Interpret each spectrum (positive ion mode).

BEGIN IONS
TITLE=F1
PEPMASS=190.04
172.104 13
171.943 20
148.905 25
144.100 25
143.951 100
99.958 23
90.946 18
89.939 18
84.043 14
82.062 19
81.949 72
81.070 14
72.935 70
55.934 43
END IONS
Likely inorganic or metal-containing ion. Confidence 0.80. It comes off at 115 s.

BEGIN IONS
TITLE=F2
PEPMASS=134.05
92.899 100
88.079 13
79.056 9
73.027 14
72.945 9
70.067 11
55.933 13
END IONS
Likely inorganic or metal-containing ion. This scan alone may not settle the call. Confidence 0.78. It comes off at 115 s.

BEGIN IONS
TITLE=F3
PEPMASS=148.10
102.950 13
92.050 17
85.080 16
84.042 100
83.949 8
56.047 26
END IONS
Likely inorganic or metal-containing ion. This scan alone may not settle the call. Confidence 0.78. It comes off at 115 s.

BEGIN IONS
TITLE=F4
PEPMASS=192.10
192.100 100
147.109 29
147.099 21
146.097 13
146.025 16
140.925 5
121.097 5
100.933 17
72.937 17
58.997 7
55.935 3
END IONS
Likely inorganic or metal-containing ion. This scan alone may not settle the call. Confidence 0.78. It comes off at 115 s.

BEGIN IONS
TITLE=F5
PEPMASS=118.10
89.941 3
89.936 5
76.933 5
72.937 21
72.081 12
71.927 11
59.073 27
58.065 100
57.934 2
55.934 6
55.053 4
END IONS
Formula: undetermined. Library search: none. It comes off at 115 s.

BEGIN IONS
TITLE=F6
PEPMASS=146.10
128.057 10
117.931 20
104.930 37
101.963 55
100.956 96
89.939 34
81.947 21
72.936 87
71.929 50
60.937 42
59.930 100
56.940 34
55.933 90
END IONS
Likely inorganic or metal-containing ion. Confidence 0.80. It comes off at 115 s.

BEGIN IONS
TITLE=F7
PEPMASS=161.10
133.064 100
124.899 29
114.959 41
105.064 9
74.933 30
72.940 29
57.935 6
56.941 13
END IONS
Likely inorganic or metal-containing ion. This scan alone may not settle the call. Confidence 0.78. It comes off at 115 s.

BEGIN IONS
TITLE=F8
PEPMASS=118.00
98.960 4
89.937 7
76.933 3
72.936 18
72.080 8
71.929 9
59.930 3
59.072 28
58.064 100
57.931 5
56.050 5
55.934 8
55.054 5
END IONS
Likely inorganic or metal-containing ion. This scan alone may not settle the call. Confidence 0.78. It comes off at 116 s.

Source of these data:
Organism: Mus musculus
MS platform: ABI Sciex 5600 TripleTOF
Preparation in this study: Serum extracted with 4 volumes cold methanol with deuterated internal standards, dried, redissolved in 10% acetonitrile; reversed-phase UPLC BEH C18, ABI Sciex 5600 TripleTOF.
Genotype: Ahr heterozygous (Ahr+/-)
Treatment: none (chow diet)
Material: serum
Run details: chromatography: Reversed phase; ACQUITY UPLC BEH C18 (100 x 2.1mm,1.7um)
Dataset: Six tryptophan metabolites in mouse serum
